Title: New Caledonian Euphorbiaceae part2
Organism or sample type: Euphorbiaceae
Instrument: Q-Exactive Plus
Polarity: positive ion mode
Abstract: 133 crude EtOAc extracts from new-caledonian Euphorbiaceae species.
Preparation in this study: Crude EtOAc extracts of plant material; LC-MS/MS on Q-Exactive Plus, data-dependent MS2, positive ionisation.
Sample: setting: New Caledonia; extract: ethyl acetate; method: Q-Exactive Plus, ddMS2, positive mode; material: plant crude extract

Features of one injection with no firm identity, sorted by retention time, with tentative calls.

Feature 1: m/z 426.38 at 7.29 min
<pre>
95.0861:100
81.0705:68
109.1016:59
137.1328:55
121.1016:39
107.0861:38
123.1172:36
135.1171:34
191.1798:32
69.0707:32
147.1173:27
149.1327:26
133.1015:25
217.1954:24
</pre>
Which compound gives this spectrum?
Low-mass fragments fit 149.1327 C11H17+, 147.1173 C11H15+, 137.1328 C10H17+, 135.1171 C10H15+, 133.1015 C10H13+, 123.1172 C9H15+, 121.1016 C9H13+, 109.1016 C8H13+, 107.0861 C8H11+, 95.0861 C7H11+, 81.0705 C6H9+. No formula scored well. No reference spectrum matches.

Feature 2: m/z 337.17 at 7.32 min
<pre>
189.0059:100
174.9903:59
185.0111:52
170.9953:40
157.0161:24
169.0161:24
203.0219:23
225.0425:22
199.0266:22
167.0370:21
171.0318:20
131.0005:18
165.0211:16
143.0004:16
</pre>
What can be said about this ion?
Likely nickel adduct ion: NiC15H35O2S+. Confidence 0.66.

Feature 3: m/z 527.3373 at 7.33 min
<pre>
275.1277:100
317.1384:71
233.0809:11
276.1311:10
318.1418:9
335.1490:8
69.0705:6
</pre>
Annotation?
Low-mass fragments fit 69.0705 C5H9+. No formula scored well. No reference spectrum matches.

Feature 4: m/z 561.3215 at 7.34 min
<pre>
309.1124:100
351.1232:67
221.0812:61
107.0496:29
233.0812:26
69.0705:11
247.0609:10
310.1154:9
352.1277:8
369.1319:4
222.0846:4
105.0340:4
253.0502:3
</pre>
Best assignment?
Low-mass fragments fit 107.0496 C7H7O+, 69.0705 C5H9+. No formula scored well. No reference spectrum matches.

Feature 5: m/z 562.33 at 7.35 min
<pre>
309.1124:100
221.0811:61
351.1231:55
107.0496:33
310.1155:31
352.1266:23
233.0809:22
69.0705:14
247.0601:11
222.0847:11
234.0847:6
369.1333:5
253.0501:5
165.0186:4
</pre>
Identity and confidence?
Low-mass fragments fit 107.0496 C7H7O+, 69.0705 C5H9+. No formula scored well. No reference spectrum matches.

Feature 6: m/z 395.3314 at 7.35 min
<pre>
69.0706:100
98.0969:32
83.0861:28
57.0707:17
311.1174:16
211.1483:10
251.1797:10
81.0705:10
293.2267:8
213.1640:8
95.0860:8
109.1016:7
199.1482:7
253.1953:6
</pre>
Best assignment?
Low-mass fragments fit 109.1016 C8H13+, 98.0969 C6H12N+, 95.0860 C7H11+, 83.0861 C6H11+, 81.0705 C6H9+. No formula scored well. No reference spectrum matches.

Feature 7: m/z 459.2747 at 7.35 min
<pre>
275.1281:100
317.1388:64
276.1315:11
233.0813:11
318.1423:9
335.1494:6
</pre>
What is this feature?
No formula scored well. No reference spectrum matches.

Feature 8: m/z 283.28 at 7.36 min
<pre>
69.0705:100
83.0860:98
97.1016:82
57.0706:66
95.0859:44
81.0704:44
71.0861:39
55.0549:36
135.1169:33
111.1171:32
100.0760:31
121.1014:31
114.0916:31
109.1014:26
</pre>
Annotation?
Low-mass fragments fit 83.0860 C6H11+, 81.0704 C6H9+, 71.0861 C5H11+, 69.0705 C5H9+. No formula scored well. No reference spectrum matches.

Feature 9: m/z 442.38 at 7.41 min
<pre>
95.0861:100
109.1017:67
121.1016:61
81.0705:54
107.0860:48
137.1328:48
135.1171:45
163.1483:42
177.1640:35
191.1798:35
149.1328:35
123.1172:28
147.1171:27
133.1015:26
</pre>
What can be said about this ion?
Low-mass fragments fit 163.1483 C12H19+, 149.1328 C11H17+, 147.1171 C11H15+, 137.1328 C10H17+, 135.1171 C10H15+, 133.1015 C10H13+, 123.1172 C9H15+, 121.1016 C9H13+, 109.1017 C8H13+, 107.0860 C8H11+, 95.0861 C7H11+, 81.0705 C6H9+. No formula scored well. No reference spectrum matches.

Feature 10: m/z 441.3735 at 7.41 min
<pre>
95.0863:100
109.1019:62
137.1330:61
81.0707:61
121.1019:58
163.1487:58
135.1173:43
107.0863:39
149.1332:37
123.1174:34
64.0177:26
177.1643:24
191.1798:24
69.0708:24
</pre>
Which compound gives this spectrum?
Low-mass fragments fit 163.1487 C12H19+, 149.1332 C11H17+, 137.1330 C10H17+, 135.1173 C10H15+, 123.1174 C9H15+, 121.1019 C9H13+, 109.1019 C8H13+, 107.0863 C8H11+. No formula scored well. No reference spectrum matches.

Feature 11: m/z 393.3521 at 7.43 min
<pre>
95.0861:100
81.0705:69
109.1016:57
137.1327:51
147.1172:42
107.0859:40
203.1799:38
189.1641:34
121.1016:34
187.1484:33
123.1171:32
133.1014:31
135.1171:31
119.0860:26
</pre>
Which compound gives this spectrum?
Low-mass fragments fit 147.1172 C11H15+, 137.1327 C10H17+, 135.1171 C10H15+, 133.1014 C10H13+, 123.1171 C9H15+, 121.1016 C9H13+, 119.0860 C9H11+, 109.1016 C8H13+, 107.0859 C8H11+, 95.0861 C7H11+, 81.0705 C6H9+. No formula scored well. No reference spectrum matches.

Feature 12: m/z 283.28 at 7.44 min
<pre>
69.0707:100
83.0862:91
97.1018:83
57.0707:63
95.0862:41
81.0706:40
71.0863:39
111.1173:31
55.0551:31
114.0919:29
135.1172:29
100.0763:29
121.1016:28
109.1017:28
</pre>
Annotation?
Low-mass fragments fit 83.0862 C6H11+, 81.0706 C6H9+. No formula scored well. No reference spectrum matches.

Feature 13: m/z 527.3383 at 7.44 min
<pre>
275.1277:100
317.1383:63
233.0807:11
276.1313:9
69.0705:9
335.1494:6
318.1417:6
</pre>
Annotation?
Low-mass fragments fit 69.0705 C5H9+. No formula scored well. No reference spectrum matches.

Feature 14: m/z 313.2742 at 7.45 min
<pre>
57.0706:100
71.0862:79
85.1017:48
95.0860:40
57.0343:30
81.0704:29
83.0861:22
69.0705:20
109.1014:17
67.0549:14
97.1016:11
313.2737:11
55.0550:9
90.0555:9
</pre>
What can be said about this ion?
Low-mass fragments fit 109.1014 C8H13+, 97.1016 C7H13+, 95.0860 C7H11+, 90.0555 C3H8NO2+, 85.1017 C6H13+, 83.0861 C6H11+, 81.0704 C6H9+, 71.0862 C5H11+, 69.0705 C5H9+, 67.0549 C5H7+. No formula scored well. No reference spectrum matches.

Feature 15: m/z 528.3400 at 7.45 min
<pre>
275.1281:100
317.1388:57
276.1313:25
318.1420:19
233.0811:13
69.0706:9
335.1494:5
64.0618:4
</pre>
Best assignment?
Likely formula C32H46O6 ([M+H]+, ion C32H47O6+). What was isolated is the M+1 isotope of that ion. Confidence 0.89.

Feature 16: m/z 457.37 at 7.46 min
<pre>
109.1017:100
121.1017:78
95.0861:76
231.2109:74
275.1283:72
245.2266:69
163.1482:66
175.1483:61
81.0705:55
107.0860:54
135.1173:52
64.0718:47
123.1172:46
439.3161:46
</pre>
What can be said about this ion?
Low-mass fragments fit 163.1482 C12H19+, 135.1173 C10H15+, 123.1172 C9H15+, 121.1017 C9H13+, 109.1017 C8H13+, 107.0860 C8H11+, 95.0861 C7H11+, 81.0705 C6H9+. No formula scored well. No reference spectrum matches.

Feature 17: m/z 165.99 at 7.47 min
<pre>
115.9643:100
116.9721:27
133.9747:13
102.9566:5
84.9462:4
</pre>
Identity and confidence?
Reads as inorganic or metal-containing ion. Confidence 0.80.

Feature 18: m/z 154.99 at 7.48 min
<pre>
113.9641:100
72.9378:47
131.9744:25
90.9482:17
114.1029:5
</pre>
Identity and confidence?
Reads as inorganic or metal-containing ion. Confidence 0.80.

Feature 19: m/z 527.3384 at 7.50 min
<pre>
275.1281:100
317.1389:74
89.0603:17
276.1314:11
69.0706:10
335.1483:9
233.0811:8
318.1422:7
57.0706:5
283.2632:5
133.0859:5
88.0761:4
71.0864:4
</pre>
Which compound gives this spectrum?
Low-mass fragments fit 89.0603 C4H9O2+. No formula scored well. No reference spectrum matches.

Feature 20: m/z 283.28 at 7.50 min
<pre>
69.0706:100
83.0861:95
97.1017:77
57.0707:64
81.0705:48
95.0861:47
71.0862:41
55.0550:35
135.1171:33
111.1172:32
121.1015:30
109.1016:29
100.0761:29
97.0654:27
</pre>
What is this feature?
Low-mass fragments fit 83.0861 C6H11+, 81.0705 C6H9+, 71.0862 C5H11+. No formula scored well. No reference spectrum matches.

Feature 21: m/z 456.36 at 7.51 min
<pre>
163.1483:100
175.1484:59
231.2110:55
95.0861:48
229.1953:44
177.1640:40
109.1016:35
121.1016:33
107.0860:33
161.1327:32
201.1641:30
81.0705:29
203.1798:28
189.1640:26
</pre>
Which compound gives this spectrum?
Low-mass fragments fit 163.1483 C12H19+, 161.1327 C12H17+, 121.1016 C9H13+, 109.1016 C8H13+, 107.0860 C8H11+, 95.0861 C7H11+, 81.0705 C6H9+. No formula scored well. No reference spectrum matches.

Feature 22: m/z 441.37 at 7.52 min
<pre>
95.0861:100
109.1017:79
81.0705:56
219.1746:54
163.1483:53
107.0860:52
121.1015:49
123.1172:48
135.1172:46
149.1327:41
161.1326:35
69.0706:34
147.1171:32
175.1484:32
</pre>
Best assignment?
Low-mass fragments fit 163.1483 C12H19+, 161.1326 C12H17+, 149.1327 C11H17+, 147.1171 C11H15+, 135.1172 C10H15+, 123.1172 C9H15+, 121.1015 C9H13+, 109.1017 C8H13+, 107.0860 C8H11+, 95.0861 C7H11+, 81.0705 C6H9+, 69.0706 C5H9+. No formula scored well. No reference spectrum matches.

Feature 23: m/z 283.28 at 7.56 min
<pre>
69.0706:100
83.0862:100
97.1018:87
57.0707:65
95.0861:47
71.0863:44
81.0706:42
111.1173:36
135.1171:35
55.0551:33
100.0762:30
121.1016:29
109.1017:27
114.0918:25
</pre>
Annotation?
Low-mass fragments fit 83.0862 C6H11+, 81.0706 C6H9+. No formula scored well. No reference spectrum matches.

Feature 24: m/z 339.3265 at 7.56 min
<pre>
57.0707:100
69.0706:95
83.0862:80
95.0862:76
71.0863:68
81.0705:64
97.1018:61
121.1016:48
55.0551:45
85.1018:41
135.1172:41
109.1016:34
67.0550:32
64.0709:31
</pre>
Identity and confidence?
Low-mass fragments fit 135.1172 C10H15+, 121.1016 C9H13+, 109.1016 C8H13+, 97.1018 C7H13+, 95.0862 C7H11+, 85.1018 C6H13+, 83.0862 C6H11+, 81.0705 C6H9+. No formula scored well. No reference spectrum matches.

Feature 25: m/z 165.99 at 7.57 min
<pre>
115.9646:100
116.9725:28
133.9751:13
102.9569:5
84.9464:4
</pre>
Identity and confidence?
Reads as inorganic or metal-containing ion. Confidence 0.80.

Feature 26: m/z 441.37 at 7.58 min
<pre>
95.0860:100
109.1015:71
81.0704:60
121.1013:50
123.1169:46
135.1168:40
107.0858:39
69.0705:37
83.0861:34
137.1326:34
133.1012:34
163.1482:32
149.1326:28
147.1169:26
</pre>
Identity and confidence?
Low-mass fragments fit 163.1482 C12H19+, 149.1326 C11H17+, 147.1169 C11H15+, 137.1326 C10H17+, 135.1168 C10H15+, 133.1012 C10H13+, 123.1169 C9H15+, 121.1013 C9H13+, 109.1015 C8H13+, 107.0858 C8H11+, 95.0860 C7H11+, 83.0861 C6H11+, 81.0704 C6H9+, 69.0705 C5H9+. No formula scored well. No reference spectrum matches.

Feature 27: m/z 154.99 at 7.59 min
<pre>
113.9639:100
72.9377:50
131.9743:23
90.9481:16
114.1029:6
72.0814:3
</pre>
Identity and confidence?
Reads as inorganic or metal-containing ion. Confidence 0.80.

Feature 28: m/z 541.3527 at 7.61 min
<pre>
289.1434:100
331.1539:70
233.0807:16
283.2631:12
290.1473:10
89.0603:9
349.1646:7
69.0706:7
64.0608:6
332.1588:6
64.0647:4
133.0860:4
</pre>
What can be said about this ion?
Low-mass fragments fit 89.0603 C4H9O2+, 69.0706 C5H9+. No formula scored well. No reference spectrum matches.

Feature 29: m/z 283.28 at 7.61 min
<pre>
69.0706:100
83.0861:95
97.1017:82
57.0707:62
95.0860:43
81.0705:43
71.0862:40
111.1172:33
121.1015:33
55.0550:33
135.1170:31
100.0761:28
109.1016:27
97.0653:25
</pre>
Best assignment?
Low-mass fragments fit 83.0861 C6H11+, 81.0705 C6H9+, 71.0862 C5H11+, 69.0706 C5H9+. No formula scored well. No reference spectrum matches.
